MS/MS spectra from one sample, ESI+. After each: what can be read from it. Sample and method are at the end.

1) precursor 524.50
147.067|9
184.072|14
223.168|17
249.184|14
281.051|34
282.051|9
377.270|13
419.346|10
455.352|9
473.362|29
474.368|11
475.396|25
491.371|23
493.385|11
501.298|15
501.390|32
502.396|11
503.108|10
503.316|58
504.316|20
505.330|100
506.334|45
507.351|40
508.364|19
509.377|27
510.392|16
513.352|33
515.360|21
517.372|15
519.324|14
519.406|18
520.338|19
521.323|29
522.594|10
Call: Reads as siloxane background ion. A better scan would help confirm this. Retention 20.9 min.

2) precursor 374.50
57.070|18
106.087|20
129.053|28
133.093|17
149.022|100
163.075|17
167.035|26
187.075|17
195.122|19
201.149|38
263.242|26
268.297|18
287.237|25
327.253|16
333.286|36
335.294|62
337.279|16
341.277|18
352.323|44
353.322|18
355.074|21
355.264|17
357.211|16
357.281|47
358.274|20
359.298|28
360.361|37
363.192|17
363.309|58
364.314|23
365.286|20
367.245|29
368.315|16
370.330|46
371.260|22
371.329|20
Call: Reads as siloxane background ion. A better scan would help confirm this. Retention 20.9 min.

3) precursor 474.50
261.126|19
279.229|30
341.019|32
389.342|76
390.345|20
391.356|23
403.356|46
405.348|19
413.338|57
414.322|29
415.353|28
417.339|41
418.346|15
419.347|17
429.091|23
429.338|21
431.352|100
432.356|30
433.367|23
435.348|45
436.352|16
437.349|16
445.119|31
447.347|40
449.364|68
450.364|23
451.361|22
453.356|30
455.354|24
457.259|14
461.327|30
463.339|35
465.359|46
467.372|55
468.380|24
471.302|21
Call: Reads as siloxane background ion. A better scan would help confirm this. Retention 20.9 min.

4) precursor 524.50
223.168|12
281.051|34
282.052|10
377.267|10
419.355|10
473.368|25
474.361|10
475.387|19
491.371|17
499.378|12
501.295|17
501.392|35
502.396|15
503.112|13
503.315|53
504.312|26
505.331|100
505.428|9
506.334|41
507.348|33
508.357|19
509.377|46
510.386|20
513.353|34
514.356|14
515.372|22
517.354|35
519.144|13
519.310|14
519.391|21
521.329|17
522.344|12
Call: Reads as siloxane background ion. A better scan would help confirm this. Retention 20.9 min.

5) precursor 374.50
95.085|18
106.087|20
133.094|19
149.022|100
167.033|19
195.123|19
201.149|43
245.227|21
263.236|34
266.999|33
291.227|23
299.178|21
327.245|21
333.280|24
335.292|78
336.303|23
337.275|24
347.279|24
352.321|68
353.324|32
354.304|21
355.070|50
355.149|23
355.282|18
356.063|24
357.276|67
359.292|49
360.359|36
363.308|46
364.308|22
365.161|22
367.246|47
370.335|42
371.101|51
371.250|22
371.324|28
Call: Reads as siloxane background ion. A better scan would help confirm this. Retention 20.9 min.

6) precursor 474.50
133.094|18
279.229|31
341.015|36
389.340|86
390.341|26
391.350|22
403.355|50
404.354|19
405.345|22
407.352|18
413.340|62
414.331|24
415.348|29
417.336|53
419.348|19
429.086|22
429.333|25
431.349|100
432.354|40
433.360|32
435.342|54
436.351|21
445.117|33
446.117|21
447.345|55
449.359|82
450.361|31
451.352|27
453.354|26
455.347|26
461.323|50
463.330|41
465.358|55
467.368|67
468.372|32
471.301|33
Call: Reads as siloxane background ion. A better scan would help confirm this. Retention 20.9 min.

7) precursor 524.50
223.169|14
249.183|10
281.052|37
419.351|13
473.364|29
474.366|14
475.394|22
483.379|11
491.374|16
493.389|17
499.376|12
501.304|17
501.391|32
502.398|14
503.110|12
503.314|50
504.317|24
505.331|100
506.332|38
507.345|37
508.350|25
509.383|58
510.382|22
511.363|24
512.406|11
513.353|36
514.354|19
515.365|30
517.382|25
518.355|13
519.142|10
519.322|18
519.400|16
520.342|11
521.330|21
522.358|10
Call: Reads as siloxane background ion. A better scan would help confirm this. Retention 20.9 min.

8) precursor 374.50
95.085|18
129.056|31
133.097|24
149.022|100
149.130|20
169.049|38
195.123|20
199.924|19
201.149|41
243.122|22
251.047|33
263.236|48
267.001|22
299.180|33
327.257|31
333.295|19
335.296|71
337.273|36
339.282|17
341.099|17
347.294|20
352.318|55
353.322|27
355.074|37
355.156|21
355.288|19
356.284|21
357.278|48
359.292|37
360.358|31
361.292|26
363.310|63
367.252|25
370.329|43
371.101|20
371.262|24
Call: Reads as siloxane background ion. A better scan would help confirm this. Retention 20.9 min.

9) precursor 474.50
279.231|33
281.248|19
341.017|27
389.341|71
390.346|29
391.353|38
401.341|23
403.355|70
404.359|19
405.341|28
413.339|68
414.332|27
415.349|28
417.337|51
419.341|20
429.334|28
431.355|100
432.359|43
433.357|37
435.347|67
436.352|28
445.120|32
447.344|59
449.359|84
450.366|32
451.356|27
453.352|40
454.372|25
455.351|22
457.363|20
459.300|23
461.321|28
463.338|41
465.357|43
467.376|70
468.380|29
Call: Reads as siloxane background ion. A better scan would help confirm this. Retention 20.9 min.

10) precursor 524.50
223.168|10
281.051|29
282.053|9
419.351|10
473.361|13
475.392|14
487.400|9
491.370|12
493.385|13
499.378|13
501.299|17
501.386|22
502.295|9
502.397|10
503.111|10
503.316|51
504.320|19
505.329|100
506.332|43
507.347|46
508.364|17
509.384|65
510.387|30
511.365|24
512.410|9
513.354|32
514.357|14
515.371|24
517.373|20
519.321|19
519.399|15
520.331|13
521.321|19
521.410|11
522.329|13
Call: Reads as siloxane background ion. A better scan would help confirm this. Retention 20.9 min.

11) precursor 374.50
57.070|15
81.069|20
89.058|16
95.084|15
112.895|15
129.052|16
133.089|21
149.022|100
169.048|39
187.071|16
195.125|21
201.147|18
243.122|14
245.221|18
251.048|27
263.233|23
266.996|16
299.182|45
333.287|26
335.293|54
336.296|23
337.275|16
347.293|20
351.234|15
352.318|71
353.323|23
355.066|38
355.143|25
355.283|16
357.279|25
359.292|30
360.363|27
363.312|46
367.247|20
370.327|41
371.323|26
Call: Reads as siloxane background ion. A better scan would help confirm this. Retention 20.9 min.

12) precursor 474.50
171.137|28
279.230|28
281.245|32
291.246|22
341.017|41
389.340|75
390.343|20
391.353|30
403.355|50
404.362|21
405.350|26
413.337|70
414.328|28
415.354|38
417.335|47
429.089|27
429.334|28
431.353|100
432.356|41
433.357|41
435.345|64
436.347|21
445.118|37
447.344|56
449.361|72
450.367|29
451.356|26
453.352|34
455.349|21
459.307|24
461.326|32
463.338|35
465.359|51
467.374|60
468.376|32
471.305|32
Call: Reads as siloxane background ion. A better scan would help confirm this. Retention 20.9 min.

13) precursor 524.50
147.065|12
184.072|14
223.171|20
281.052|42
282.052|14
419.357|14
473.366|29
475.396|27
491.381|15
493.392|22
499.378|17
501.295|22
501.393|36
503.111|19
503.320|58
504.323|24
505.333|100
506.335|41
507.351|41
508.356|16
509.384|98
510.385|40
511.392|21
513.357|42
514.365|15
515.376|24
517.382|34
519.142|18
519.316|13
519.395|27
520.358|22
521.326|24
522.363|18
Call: Reads as siloxane background ion. A better scan would help confirm this. Retention 20.9 min.

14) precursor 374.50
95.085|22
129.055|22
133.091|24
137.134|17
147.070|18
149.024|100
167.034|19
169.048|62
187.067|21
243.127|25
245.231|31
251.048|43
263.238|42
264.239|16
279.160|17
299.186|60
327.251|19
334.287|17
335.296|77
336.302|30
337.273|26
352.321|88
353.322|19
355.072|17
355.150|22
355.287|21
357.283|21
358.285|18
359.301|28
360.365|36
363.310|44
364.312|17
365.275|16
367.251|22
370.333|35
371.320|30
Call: Reads as siloxane background ion. A better scan would help confirm this. Retention 20.9 min.

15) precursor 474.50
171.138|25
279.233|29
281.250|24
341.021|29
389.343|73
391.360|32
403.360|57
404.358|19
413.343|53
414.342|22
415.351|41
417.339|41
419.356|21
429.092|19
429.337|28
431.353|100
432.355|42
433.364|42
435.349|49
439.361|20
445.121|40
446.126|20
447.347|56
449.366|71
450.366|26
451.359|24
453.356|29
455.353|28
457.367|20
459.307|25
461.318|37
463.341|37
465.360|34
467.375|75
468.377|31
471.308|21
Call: Reads as siloxane background ion. A better scan would help confirm this. Retention 20.9 min.

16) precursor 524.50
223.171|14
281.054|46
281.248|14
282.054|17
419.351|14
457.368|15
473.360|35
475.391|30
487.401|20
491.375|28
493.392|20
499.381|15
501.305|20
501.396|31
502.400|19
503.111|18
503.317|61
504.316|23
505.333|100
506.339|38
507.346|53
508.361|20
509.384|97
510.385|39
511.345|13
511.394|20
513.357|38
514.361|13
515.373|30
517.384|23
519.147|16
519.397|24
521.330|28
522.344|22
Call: Reads as siloxane background ion. A better scan would help confirm this. Retention 20.9 min.

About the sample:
Sample origin: Homo sapiens
Mass spectrometer: TripleTOF 5600+
Sample metadata: material: serum; method: SWATH positive mode; clinical group: NASH with hepatocellular carcinoma
Study: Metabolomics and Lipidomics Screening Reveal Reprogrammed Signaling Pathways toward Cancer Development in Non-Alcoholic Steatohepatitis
Tags: NASH, HCC, Cancer, Metabolomics
